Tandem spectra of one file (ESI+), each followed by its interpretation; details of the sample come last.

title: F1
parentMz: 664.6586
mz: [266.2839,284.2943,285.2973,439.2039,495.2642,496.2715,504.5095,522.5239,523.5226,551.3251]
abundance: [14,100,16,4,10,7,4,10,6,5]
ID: Tentatively the lipid Cer 43:1;O2 (C43H85NO3, [M+H]+). (p = 0.57). Retention 621 s.
Fragment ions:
  m/z 522.5239 C34H68NO2+
  m/z 284.2943 C18H38NO+
  m/z 266.2839 C18H36N+

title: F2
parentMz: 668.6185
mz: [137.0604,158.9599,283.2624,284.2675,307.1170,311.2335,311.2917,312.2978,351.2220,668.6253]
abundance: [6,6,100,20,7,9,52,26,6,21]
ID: Tentative composition C41H82NO5+. (p = 0.59). Retention 694 s.
Fragment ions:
  m/z 668.6253 C41H82NO5+ precursor
  m/z 283.2624 C18H35O2+
  m/z 137.0604 C8H9O2+

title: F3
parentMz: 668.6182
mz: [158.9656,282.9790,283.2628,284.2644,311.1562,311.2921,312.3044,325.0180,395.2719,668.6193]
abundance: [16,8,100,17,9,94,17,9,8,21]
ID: Tentative composition C41H82NO5+. Retention 650 s.

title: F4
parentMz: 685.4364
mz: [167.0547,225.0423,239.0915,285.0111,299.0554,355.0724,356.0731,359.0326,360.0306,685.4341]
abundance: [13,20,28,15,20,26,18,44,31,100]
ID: Likely siloxane background ion. A better scan would help confirm this. (p = 0.93). Retention 643 s.

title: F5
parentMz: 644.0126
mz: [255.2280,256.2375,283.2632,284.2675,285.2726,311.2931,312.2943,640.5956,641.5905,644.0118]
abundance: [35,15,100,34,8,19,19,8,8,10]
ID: Not annotated. Retention 460 s.

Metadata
MS platform: maXis
Study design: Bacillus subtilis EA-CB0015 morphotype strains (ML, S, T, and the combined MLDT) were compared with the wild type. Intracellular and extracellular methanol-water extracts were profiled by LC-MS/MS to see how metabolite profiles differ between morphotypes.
Run type: blank
Title: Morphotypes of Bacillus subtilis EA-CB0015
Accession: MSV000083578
